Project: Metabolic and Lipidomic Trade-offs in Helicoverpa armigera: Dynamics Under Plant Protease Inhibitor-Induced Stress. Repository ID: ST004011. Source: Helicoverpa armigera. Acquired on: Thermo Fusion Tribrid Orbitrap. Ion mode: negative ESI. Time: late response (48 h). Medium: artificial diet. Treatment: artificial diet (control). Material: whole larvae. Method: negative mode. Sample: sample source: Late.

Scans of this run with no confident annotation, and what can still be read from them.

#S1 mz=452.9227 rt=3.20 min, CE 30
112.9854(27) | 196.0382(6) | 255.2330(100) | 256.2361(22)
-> Reads as inorganic or metal-containing ion. A better scan would help confirm this. (p = 0.77) The spectrum may be mixed.

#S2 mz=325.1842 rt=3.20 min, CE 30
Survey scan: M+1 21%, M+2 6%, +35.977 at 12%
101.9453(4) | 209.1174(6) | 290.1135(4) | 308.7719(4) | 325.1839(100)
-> Tentative composition C18H29O3S-.

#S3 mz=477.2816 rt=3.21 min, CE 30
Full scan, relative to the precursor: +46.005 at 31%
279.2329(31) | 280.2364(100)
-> Composition C23H43NO7P-; not identified further. The selected precursor is its M+1 isotope peak.

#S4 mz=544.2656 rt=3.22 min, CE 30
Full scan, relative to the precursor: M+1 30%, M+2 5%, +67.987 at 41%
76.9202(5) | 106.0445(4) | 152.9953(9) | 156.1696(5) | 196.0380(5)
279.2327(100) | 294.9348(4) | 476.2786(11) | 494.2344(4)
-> Likely the lipid LPE 18:2 (C23H44NO7P, [M-H+HCOONa]-). This ion alone may not settle the call. (p = 0.74).
Peak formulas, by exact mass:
  279.2327: C18H31O2-

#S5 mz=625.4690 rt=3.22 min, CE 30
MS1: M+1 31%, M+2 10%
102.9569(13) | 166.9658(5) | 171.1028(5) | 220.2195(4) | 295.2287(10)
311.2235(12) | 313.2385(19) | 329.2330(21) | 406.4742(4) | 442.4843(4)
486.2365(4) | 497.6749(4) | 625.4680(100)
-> Tentative composition C36H65O8-. (p = 0.78).
Peak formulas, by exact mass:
  171.1028: C9H15O3-
  295.2287: C18H31O3-
  311.2235: C18H31O4-
  313.2385: C18H33O4-
  329.2330: C18H33O5-
  625.4680: precursor

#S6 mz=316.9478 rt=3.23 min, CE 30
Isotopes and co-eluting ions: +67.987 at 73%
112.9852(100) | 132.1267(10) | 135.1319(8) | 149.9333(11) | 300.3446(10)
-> Reads as inorganic or metal-containing ion. A better scan would help confirm this. (p = 0.78)

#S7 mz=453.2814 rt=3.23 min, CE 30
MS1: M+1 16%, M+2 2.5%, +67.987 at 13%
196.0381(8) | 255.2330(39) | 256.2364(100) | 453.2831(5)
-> Composition C21H43NO7P-; not identified further. The selected precursor is its M+1 isotope peak.

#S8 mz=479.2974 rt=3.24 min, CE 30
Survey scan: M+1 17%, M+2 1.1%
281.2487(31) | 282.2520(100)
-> Composition C23H45NO7P-; not identified further. The selected precursor is its M+1 isotope peak.

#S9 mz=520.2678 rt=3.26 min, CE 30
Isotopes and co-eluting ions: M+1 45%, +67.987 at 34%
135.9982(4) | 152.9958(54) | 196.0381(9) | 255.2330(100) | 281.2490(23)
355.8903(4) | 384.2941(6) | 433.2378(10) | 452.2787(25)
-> A weak lead: LPS 18:2, C24H44NO9P, [M-H]-. (p = 0.64).
Peak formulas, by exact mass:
  152.9958: C3H6O5P-
  196.0381: C5H11NO5P-
  255.2330: C16H31O2-
  281.2490: C18H33O2-
  433.2378: C21H38O7P- (loss of C3H5NO2)

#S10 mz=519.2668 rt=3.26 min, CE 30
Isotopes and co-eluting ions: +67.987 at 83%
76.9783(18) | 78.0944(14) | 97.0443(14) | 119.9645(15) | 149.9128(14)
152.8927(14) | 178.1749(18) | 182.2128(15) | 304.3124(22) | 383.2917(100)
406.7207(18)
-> No confident match or formula.

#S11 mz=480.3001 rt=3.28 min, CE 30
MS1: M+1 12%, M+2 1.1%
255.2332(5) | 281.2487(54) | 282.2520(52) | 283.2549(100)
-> A weak lead: LPE 18:1, C23H46NO7P, [M-H]-. The selected precursor is its M+2 isotope peak. (p = 0.51)

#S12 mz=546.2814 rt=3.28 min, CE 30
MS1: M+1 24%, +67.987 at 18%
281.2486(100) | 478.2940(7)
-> A weak lead: LPE 18:1, C23H46NO7P, [M-H+HCOONa]-. This ion alone may not settle the call. (p = 0.52).
Peak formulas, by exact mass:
  281.2486: C18H33O2-

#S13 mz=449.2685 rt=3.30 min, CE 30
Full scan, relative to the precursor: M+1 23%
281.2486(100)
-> Tentatively (2-methoxy-3-phosphonooxypropyl) (Z)-octadec-9-enoate, CCCCCCCCC=CCCCCCCCC(=O)OCC(COP(=O)(O)O)OC or a related isomer (C22H43O7P, [M-H]-). Class: Glycerophospholipids. (p = 0.51).
Peak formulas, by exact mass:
  281.2486: C18H33O2- (loss of C4H9O5P)
Chance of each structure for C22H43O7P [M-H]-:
  CCCCCCCCC=CCCCCCCCC(=O)OC(CO)COP(=O)(O)OC: 0.30
  (2-methoxy-3-phosphonooxypropyl) (Z)-octadec-9-enoate, CCCCCCCCC=CCCCCCCCC(=O)OCC(COP(=O)(O)O)OC: 0.17
  CCCCCCCCC=CCCCCCCCC(=O)OCC(O)COP(=O)(O)OC: 0.13
  none of these: 0.40

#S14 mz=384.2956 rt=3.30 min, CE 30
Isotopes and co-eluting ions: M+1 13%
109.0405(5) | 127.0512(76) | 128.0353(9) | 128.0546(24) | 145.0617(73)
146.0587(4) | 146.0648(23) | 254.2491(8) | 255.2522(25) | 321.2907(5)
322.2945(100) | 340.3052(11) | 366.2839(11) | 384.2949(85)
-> Composition C21H39N2O4-; not identified further. The selected precursor is its M+1 isotope peak.

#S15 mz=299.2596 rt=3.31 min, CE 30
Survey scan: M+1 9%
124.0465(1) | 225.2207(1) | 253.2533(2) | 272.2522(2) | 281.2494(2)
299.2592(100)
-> Composition C18H35O3-; not identified further.

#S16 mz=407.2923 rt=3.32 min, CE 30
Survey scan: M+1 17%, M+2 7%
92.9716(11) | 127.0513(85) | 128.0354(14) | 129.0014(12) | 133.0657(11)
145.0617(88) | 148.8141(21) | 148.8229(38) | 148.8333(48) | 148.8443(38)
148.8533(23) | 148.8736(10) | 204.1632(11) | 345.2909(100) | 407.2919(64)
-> A weak lead: FA 18:2 amide of glutamine, C23H40N2O4, [M-H]-. (p = 0.60).
Peak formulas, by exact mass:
  127.0513: C5H7N2O2-
  128.0354: C5H6NO3-
  133.0657: C9H9O-
  145.0617: C5H9N2O3-
  204.1632: C13H20N2-•
  345.2909: C22H37N2O- (loss of CH2O3)
  407.2919: precursor

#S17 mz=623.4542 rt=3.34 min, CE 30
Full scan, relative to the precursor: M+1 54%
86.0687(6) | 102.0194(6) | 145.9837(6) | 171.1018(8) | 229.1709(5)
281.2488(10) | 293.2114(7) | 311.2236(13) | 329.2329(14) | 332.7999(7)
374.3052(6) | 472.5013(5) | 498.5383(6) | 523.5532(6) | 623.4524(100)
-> Tentative composition C36H63O8-. (p = 0.61).
Peak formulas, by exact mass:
  171.1018: C9H15O3-
  281.2488: C18H33O2-
  293.2114: C18H29O3-
  311.2236: C18H31O4-
  329.2329: C18H33O5-
  623.4524: precursor

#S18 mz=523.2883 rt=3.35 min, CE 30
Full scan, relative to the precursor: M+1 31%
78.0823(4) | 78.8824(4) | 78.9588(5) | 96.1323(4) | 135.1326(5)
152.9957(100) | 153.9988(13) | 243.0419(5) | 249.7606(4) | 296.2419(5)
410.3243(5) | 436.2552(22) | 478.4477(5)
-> Likely the lipid LPS 18:1 (C24H46NO9P, [M-H]-). The selected precursor is its M+1 isotope peak. (p = 0.86)

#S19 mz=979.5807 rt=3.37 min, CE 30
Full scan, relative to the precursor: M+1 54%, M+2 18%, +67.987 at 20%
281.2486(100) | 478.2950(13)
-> Tentative composition C46H90N2NaO14P2-. This ion alone may not settle the call. (p = 0.80).
Peak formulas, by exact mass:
  281.2486: C18H33O2-

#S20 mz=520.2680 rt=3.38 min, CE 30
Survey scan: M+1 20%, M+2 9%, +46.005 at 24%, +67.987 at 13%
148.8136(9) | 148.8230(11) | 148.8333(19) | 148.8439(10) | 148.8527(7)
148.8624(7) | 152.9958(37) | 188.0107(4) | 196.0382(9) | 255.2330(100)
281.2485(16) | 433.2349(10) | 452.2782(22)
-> A weak lead: LPS 18:2, C24H44NO9P, [M-H]-. (p = 0.62).
Peak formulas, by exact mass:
  152.9958: C3H6O5P-
  188.0107: C6H7NO4P-
  196.0382: C5H11NO5P-
  255.2330: C16H31O2-
  281.2485: C18H33O2-
  433.2349: C21H38O7P- (loss of C3H5NO2)

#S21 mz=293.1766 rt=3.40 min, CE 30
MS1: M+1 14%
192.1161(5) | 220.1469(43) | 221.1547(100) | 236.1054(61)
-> Ranked ion formulas (unconfirmed): C17H25O4- (score 0.88, explains 80%). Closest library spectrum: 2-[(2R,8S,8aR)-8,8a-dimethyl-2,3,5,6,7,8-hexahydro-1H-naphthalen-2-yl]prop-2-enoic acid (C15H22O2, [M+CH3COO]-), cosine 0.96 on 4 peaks; too weak to name it.

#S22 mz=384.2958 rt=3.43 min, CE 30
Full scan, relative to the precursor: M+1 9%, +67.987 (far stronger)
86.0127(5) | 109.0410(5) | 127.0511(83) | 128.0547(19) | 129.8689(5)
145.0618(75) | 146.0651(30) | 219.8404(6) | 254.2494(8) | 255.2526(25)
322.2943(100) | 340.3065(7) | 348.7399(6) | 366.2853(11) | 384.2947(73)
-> Composition C21H39N2O4-; not identified further. The selected precursor is its M+1 isotope peak.
